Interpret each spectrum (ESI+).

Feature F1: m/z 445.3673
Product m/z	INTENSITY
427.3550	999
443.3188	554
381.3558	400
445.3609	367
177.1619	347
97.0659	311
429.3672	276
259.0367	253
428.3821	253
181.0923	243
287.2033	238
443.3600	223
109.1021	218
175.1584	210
Ion formula probably C29H49O3+. Eluted at 498 s.

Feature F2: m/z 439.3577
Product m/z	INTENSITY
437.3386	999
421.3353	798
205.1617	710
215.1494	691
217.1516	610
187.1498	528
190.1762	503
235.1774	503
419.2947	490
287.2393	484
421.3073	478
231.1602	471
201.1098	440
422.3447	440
Ion formula probably C30H47O2+. This scan alone may not settle the call. Much of the strong signal is not assigned to this ion. Eluted at 499 s.

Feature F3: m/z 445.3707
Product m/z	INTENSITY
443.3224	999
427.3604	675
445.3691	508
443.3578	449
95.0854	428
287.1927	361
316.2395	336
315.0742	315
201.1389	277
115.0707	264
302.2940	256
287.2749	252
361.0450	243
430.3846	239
Ion formula probably C29H49O3+. This scan alone may not settle the call. Much of the strong signal is not assigned to this ion. Eluted at 500 s.

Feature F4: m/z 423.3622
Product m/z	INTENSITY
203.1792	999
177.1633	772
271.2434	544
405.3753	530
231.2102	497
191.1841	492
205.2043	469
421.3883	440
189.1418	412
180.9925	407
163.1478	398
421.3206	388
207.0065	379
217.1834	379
Ion formula probably C30H47O+. Much of the strong signal is not assigned to this ion. Eluted at 501 s.

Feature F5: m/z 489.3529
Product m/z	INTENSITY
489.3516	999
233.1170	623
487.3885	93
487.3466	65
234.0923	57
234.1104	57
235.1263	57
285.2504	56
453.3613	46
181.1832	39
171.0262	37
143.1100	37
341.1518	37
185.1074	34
C28H50NaO5+; most likely C28H50O5 as [M+Na]+. No structure assigned. This scan alone may not settle the call. Confidence 0.91. Eluted at 501 s.
Annotated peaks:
- 171.0262 C5H8NaO5+
- 453.3613 C27H49O5+ (CHNa lost)
- 489.3516 C28H50NaO5+ precursor

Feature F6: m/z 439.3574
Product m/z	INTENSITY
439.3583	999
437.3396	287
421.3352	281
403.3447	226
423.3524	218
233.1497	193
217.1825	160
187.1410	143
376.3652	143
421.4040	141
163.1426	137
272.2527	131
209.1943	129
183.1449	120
Ion formula probably C30H47O2+. This scan alone may not settle the call. Much of the strong signal is not assigned to this ion. Eluted at 501 s.

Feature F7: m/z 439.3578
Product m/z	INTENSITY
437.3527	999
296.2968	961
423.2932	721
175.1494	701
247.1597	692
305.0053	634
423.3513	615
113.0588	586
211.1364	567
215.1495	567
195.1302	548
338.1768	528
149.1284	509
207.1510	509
Ion formula probably C30H47O2+. This scan alone may not settle the call. Much of the strong signal is not assigned to this ion. Eluted at 502 s.

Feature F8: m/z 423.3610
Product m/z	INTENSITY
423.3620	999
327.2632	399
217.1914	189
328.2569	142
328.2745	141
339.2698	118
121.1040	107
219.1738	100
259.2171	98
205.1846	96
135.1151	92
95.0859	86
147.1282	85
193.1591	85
Ion formula probably C30H47O+. This scan alone may not settle the call. Eluted at 505 s.

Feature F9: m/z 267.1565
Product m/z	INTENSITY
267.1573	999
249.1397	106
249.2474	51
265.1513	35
Ion formula probably C15H23O4+. This scan alone may not settle the call. Eluted at 507 s.

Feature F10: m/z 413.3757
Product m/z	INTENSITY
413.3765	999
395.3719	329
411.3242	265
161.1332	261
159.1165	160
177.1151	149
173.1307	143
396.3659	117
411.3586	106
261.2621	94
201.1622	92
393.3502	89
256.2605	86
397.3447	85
Ion formula probably C29H49O+. Eluted at 507 s.

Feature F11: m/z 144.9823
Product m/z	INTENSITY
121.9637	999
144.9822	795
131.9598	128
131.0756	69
Ion formula probably C5H2N2NaS+. This scan alone may not settle the call. Much of the strong signal is not assigned to this ion. Eluted at 508 s.

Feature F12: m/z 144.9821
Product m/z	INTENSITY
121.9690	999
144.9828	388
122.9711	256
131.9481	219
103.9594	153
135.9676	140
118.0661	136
Reads as inorganic or metal-containing ion. Confidence 0.80. Eluted at 510 s.

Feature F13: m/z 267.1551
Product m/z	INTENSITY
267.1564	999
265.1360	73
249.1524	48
Ion formula probably C15H23O4+. This scan alone may not settle the call. Eluted at 511 s.

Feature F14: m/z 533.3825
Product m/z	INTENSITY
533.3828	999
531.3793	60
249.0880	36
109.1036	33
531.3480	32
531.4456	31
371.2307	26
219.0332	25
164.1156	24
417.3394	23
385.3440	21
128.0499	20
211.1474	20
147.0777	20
Ion formula probably C30H54NaO6+. Another ion of the same compound would help confirm this. Eluted at 511 s.

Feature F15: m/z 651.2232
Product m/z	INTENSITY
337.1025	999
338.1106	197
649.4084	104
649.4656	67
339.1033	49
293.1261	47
Ion formula probably C36H36NaO10+. This scan alone may not settle the call. Confidence 0.82. Eluted at 511 s.
Annotated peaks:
- 293.1261 C12H21O8+

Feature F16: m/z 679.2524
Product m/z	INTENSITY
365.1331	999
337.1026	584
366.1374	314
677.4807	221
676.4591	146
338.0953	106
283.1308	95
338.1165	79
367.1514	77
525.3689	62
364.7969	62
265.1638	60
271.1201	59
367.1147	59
Candidate ion formulas, none certain: C33H43O15+ (score 0.13, explains 71%). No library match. Eluted at 511 s.

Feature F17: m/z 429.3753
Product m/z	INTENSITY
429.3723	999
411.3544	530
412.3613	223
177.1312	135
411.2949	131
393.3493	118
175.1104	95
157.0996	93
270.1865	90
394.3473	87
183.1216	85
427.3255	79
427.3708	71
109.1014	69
Ion formula probably C29H49O2+. This scan alone may not settle the call. Eluted at 512 s.

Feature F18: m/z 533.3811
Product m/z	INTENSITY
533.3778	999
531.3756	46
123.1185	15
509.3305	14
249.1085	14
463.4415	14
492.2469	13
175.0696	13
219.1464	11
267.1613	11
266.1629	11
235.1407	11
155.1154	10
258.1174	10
Ion formula probably C30H54NaO6+. Another ion of the same compound would help confirm this. Eluted at 515 s.

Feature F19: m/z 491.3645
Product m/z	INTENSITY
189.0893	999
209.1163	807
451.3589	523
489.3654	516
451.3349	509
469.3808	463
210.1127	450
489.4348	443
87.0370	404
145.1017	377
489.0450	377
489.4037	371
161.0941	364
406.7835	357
Low-mass fragments fit 145.1017 C11H13+. No formula scored well. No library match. Eluted at 515 s.

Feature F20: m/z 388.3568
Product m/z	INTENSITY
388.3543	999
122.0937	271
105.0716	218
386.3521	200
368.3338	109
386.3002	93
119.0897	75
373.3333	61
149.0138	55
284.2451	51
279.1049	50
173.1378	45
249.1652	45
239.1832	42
Composition C26H46NO+; not identified further. This scan alone may not settle the call. Eluted at 516 s.

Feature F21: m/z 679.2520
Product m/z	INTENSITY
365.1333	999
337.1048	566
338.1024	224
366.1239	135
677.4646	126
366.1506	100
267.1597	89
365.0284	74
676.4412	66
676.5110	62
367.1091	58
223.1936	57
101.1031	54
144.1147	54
Candidate ion formulas, none certain: C40H39O10+ (score 0.31, explains 73%). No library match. Eluted at 518 s.

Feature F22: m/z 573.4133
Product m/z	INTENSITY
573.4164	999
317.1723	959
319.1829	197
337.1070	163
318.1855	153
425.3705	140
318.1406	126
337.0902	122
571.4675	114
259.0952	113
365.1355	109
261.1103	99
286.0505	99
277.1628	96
C33H58NaO6+; most likely C33H58O6 as [M+Na]+. No structure assigned. This scan alone may not settle the call. Confidence 0.80. Eluted at 521 s.
Annotated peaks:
- 277.1628 C13H25O6+
- 317.1723 C17H26NaO4+
- 573.4164 C33H58NaO6+ precursor

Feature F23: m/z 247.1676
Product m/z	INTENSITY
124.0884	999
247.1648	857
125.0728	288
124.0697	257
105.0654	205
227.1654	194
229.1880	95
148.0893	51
Ion formula probably C12H19N6+. This scan alone may not settle the call. Confidence 0.72. Eluted at 522 s.
Annotated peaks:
- 124.0884 C6H10N3+ (C6H9N3 lost)
- 247.1648 C12H19N6+ precursor

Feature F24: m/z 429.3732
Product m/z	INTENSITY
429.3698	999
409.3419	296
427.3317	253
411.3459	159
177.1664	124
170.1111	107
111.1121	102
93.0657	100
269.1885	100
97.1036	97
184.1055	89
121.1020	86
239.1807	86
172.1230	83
Ion formula probably C29H49O2+. This scan alone may not settle the call. Eluted at 523 s.

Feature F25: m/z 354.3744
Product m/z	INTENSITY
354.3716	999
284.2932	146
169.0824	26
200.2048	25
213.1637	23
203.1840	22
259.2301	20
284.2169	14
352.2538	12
Ion formula probably C23H48NO+. This scan alone may not settle the call. Confidence 0.72. Eluted at 526 s.
Annotated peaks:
- 284.2932 C18H38NO+ (C5H10 lost)
- 354.3716 C23H48NO+ precursor

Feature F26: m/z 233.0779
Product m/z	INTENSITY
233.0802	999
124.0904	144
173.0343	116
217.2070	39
Ion formula probably C11H14NaO4+. This scan alone may not settle the call. Eluted at 527 s.

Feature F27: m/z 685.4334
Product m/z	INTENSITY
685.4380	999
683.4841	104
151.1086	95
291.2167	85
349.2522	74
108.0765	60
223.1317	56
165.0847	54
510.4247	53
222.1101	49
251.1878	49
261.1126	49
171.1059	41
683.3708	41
Ion formula probably C42H63NaO4P+. Another ion of the same compound would help confirm this. Eluted at 528 s.

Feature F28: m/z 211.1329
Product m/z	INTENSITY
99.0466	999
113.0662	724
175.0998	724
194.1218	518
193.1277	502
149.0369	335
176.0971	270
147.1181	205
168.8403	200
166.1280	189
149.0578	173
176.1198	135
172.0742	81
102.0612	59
Losses from the precursor: H2O + NH3 to 176.0971, CH2O2 + H2O to 147.1181. No formula scored well. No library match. Eluted at 529 s.

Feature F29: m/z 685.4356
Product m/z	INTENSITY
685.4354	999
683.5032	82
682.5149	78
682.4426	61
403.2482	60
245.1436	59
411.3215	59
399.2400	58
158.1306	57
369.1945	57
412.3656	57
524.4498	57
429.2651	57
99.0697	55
Ion formula probably C42H63NaO4P+. Another ion of the same compound would help confirm this. Eluted at 529 s.

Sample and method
Organism: Homo sapiens
Instrument: maXis
Study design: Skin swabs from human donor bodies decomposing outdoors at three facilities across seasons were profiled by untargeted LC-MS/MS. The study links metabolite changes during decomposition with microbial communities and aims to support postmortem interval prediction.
This injection: treatment: decomposition of donor body outdoors; method: reverse phase C18, positive ESI, maXis II; clinical group: deceased; material: skin swab; extract: 80% methanol
Dataset: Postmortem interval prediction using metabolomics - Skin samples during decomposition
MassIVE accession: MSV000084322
